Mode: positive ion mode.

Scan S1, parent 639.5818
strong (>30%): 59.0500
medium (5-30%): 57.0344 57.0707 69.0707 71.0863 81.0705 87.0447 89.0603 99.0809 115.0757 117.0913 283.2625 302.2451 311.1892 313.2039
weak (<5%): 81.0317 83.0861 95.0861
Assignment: By mass alone: 117.0913 C6H13O2+, 115.0757 C6H11O2+, 99.0809 C6H11O+, 89.0603 C4H9O2+, 87.0447 C4H7O2+, 81.0705 C6H9+, 71.0863 C5H11+, 69.0707 C5H9+, 59.0500 C3H7O+, 57.0707 C4H9+, 57.0344 C3H5O+. No confident formula. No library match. Elutes at 32.9 min.

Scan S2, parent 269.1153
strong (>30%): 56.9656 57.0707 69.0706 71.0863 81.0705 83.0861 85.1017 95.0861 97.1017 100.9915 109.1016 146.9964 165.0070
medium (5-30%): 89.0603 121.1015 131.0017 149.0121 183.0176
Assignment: By mass alone: 121.1015 C9H13+, 109.1016 C8H13+, 97.1017 C7H13+, 95.0861 C7H11+, 89.0603 C4H9O2+, 85.1017 C6H13+, 83.0861 C6H11+, 81.0705 C6H9+, 71.0863 C5H11+, 69.0706 C5H9+, 57.0707 C4H9+. Commonly read as 89.0603 (polyethylene glycol unit), though other structures fit. No confident formula. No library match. Elutes at 33.1 min.

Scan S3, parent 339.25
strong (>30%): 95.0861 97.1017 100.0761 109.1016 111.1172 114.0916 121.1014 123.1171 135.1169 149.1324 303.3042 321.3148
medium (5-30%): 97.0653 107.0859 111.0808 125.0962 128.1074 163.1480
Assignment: By mass alone: 135.1169 C10H15+, 128.1074 C7H14NO+, 125.0962 C8H13O+, 123.1171 C9H15+, 121.1014 C9H13+, 114.0916 C6H12NO+, 111.1172 C8H15+, 111.0808 C7H11O+, 109.1016 C8H13+, 107.0859 C8H11+, 100.0761 C5H10NO+, 97.1017 C7H13+, 97.0653 C6H9O+, 95.0861 C7H11+. No confident formula. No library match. Elutes at 33.2 min.

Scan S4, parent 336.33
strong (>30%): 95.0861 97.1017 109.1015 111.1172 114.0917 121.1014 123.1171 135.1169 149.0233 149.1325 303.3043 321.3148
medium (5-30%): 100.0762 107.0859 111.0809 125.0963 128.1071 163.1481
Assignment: By mass alone: 135.1169 C10H15+, 128.1071 C7H14NO+, 125.0963 C8H13O+, 123.1171 C9H15+, 121.1014 C9H13+, 114.0917 C6H12NO+, 111.1172 C8H15+, 111.0809 C7H11O+, 109.1015 C8H13+, 107.0859 C8H11+, 100.0762 C5H10NO+, 97.1017 C7H13+, 95.0861 C7H11+. No confident formula. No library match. Elutes at 33.2 min.

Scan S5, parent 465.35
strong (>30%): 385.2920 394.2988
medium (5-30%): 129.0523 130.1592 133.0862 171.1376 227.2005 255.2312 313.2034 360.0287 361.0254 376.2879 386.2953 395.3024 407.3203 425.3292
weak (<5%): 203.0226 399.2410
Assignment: By mass alone: 133.0862 C6H13O3+, 130.1592 C8H20N+. No confident formula. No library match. Elutes at 33.0 min.

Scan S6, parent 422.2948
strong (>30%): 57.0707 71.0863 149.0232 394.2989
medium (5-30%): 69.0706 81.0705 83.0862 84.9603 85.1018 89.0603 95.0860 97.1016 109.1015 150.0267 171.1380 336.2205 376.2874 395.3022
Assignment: By mass alone: 109.1015 C8H13+, 97.1016 C7H13+, 95.0860 C7H11+, 89.0603 C4H9O2+, 85.1018 C6H13+, 83.0862 C6H11+, 81.0705 C6H9+, 71.0863 C5H11+, 69.0706 C5H9+, 57.0707 C4H9+. Commonly read as 89.0603 (polyethylene glycol unit), though other structures fit. No confident formula. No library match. Elutes at 33.1 min.

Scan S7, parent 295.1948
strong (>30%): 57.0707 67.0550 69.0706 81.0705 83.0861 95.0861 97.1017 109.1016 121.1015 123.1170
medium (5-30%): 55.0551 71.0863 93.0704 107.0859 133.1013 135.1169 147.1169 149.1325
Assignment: By mass alone: 149.1325 C11H17+, 147.1169 C11H15+, 135.1169 C10H15+, 133.1013 C10H13+, 123.1170 C9H15+, 121.1015 C9H13+, 109.1016 C8H13+, 107.0859 C8H11+, 97.1017 C7H13+, 95.0861 C7H11+, 93.0704 C7H9+, 83.0861 C6H11+, 81.0705 C6H9+, 71.0863 C5H11+, 69.0706 C5H9+, 67.0550 C5H7+, 57.0707 C4H9+. No confident formula. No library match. Elutes at 33.0 min.

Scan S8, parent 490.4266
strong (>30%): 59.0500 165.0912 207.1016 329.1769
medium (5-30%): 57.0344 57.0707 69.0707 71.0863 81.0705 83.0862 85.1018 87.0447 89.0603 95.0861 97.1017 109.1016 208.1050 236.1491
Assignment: By mass alone: 109.1016 C8H13+, 97.1017 C7H13+, 95.0861 C7H11+, 89.0603 C4H9O2+, 87.0447 C4H7O2+, 85.1018 C6H13+, 83.0862 C6H11+, 81.0705 C6H9+, 71.0863 C5H11+, 69.0707 C5H9+, 59.0500 C3H7O+. Commonly read as 89.0603 (polyethylene glycol unit), though other structures fit. No confident formula. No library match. Elutes at 33.1 min.

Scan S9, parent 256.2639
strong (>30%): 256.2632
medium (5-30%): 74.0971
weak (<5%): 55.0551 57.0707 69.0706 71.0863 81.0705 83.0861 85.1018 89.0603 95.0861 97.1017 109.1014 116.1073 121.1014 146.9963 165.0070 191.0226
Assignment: By mass alone: 116.1073 C6H14NO+, 97.1017 C7H13+, 85.1018 C6H13+, 83.0861 C6H11+, 74.0971 C4H12N+, 71.0863 C5H11+, 69.0706 C5H9+, 57.0707 C4H9+, 55.0551 C4H7+. No confident formula. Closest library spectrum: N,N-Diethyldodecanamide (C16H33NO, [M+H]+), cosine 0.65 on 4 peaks; too weak to name it. Elutes at 33.1 min.

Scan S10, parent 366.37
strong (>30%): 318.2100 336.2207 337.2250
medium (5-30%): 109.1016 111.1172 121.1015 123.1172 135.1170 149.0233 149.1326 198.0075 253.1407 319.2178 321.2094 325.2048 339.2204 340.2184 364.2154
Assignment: By mass alone: 149.1326 C11H17+, 135.1170 C10H15+, 123.1172 C9H15+, 121.1015 C9H13+, 111.1172 C8H15+, 109.1016 C8H13+. No confident formula. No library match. Elutes at 33.1 min.

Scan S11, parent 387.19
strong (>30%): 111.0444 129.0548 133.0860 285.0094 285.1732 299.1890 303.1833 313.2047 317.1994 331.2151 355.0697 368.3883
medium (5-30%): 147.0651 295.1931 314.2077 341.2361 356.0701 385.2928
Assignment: By mass alone: 129.0548 C6H9O3+, 111.0444 C6H7O2+. No confident formula. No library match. Elutes at 33.1 min.

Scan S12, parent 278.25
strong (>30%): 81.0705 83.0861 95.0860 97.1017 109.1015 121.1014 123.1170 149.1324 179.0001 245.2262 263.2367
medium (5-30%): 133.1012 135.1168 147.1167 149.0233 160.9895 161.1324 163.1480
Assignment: By mass alone: 123.1170 C9H15+, 121.1014 C9H13+, 109.1015 C8H13+, 97.1017 C7H13+, 95.0860 C7H11+, 83.0861 C6H11+, 81.0705 C6H9+. No confident formula. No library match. Elutes at 33.0 min.

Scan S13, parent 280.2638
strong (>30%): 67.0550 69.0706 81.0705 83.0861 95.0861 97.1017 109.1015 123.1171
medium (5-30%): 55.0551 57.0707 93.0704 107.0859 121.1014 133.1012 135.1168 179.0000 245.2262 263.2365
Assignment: By mass alone: 135.1168 C10H15+, 123.1171 C9H15+, 121.1014 C9H13+, 109.1015 C8H13+, 107.0859 C8H11+, 97.1017 C7H13+, 95.0861 C7H11+, 93.0704 C7H9+, 83.0861 C6H11+, 81.0705 C6H9+, 69.0706 C5H9+, 67.0550 C5H7+, 57.0707 C4H9+, 55.0551 C4H7+. No confident formula. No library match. Elutes at 33.0 min.

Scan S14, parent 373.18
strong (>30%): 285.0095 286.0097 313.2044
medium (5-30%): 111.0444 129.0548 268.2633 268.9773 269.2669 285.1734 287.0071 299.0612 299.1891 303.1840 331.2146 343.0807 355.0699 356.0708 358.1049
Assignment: By mass alone: 129.0548 C6H9O3+, 111.0444 C6H7O2+. No confident formula. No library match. Elutes at 33.1 min.

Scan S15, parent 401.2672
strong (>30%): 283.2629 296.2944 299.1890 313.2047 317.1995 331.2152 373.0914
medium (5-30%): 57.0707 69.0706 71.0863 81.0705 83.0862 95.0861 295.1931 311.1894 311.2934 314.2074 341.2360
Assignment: By mass alone: 95.0861 C7H11+, 83.0862 C6H11+, 81.0705 C6H9+, 71.0863 C5H11+, 69.0706 C5H9+. No confident formula. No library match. Elutes at 33.1 min.

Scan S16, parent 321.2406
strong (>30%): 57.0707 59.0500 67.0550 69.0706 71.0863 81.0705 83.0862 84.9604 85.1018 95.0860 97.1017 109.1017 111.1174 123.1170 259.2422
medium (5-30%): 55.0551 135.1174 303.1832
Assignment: By mass alone: 123.1170 C9H15+, 111.1174 C8H15+, 109.1017 C8H13+, 97.1017 C7H13+, 95.0860 C7H11+, 85.1018 C6H13+, 83.0862 C6H11+, 81.0705 C6H9+, 71.0863 C5H11+, 69.0706 C5H9+, 67.0550 C5H7+, 59.0500 C3H7O+, 55.0551 C4H7+. No confident formula. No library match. Elutes at 33.1 min.

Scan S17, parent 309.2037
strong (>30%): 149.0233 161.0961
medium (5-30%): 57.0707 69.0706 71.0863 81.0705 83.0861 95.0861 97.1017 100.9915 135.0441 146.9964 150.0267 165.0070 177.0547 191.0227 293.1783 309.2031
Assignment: By mass alone: 97.1017 C7H13+, 95.0861 C7H11+, 83.0861 C6H11+, 81.0705 C6H9+, 71.0863 C5H11+, 69.0706 C5H9+, 57.0707 C4H9+. No confident formula. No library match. Elutes at 33.0 min.

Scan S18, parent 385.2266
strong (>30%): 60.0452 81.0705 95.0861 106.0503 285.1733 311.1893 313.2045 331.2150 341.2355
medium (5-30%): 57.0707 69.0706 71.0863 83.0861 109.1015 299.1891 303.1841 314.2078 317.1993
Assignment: By mass alone: 109.1015 C8H13+, 106.0503 C3H8NO3+, 95.0861 C7H11+, 83.0861 C6H11+, 81.0705 C6H9+, 71.0863 C5H11+, 69.0706 C5H9+, 60.0452 C2H6NO+, 57.0707 C4H9+. No confident formula. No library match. Elutes at 33.1 min.

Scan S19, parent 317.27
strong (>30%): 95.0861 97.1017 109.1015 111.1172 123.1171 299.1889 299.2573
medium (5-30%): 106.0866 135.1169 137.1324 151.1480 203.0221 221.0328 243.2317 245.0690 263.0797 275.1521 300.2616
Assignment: By mass alone: 111.1172 C8H15+, 109.1015 C8H13+, 106.0866 C4H12NO2+, 97.1017 C7H13+, 95.0861 C7H11+. No confident formula. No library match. Elutes at 33.2 min.

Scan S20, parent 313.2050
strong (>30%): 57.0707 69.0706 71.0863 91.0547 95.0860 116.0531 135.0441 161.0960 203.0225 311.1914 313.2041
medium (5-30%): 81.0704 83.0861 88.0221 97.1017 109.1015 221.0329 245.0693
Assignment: By mass alone: 109.1015 C8H13+, 97.1017 C7H13+, 95.0860 C7H11+, 91.0547 C7H7+, 83.0861 C6H11+, 81.0704 C6H9+, 71.0863 C5H11+, 69.0706 C5H9+, 57.0707 C4H9+. Commonly read as 91.0547 (benzyl or tropylium), though other structures fit. No confident formula. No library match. Elutes at 33.0 min.

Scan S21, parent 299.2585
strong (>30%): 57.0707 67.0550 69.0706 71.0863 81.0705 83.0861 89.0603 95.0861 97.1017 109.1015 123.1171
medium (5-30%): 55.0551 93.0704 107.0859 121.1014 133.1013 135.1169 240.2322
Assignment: By mass alone: 123.1171 C9H15+, 109.1015 C8H13+, 97.1017 C7H13+, 95.0861 C7H11+, 93.0704 C7H9+, 89.0603 C4H9O2+, 83.0861 C6H11+, 81.0705 C6H9+, 71.0863 C5H11+, 69.0706 C5H9+, 67.0550 C5H7+, 57.0707 C4H9+. Commonly read as 89.0603 (polyethylene glycol unit), though other structures fit. No confident formula. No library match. Elutes at 33.1 min.

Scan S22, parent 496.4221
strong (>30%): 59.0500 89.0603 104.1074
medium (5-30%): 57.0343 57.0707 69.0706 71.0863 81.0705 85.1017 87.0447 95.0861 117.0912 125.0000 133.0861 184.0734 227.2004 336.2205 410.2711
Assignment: By mass alone: 133.0861 C6H13O3+, 117.0912 C6H13O2+, 104.1074 C5H14NO+, 95.0861 C7H11+, 89.0603 C4H9O2+, 87.0447 C4H7O2+, 85.1017 C6H13+, 81.0705 C6H9+, 71.0863 C5H11+, 69.0706 C5H9+, 59.0500 C3H7O+, 57.0707 C4H9+, 57.0343 C3H5O+. Commonly read as 133.0861 (polyethylene glycol unit), 104.1074 (choline), 89.0603 (polyethylene glycol unit), though other structures fit. No confident formula. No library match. Elutes at 33.0 min.

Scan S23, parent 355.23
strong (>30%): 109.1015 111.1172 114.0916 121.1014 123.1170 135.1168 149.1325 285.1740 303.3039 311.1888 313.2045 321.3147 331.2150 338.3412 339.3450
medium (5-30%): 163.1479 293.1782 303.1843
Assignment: By mass alone: 149.1325 C11H17+, 135.1168 C10H15+, 123.1170 C9H15+, 121.1014 C9H13+, 114.0916 C6H12NO+, 111.1172 C8H15+, 109.1015 C8H13+. No confident formula. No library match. Elutes at 33.2 min.

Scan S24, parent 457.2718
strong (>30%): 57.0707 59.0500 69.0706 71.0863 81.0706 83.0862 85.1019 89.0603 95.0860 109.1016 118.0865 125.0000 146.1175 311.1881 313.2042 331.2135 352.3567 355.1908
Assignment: By mass alone: 118.0865 C5H12NO2+, 109.1016 C8H13+, 95.0860 C7H11+, 89.0603 C4H9O2+, 85.1019 C6H13+, 83.0862 C6H11+, 81.0706 C6H9+, 71.0863 C5H11+, 69.0706 C5H9+, 59.0500 C3H7O+, 57.0707 C4H9+. Commonly read as 89.0603 (polyethylene glycol unit), though other structures fit. No confident formula. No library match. Elutes at 33.1 min.

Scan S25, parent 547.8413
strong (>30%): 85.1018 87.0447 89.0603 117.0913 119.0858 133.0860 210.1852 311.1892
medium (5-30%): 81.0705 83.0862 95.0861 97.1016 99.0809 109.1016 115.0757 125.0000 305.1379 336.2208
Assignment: By mass alone: 119.0858 C9H11+, 117.0913 C6H13O2+, 115.0757 C6H11O2+, 109.1016 C8H13+, 99.0809 C6H11O+, 97.1016 C7H13+, 95.0861 C7H11+, 89.0603 C4H9O2+, 87.0447 C4H7O2+, 85.1018 C6H13+, 83.0862 C6H11+, 81.0705 C6H9+. Commonly read as 89.0603 (polyethylene glycol unit), though other structures fit. No confident formula. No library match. Elutes at 33.0 min.

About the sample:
Sample origin: Theonella swinhoei
Instrument: Q Exactive
Preparation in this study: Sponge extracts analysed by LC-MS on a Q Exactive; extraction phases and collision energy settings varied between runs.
Title: Theonella swinhoei (white chemotype)
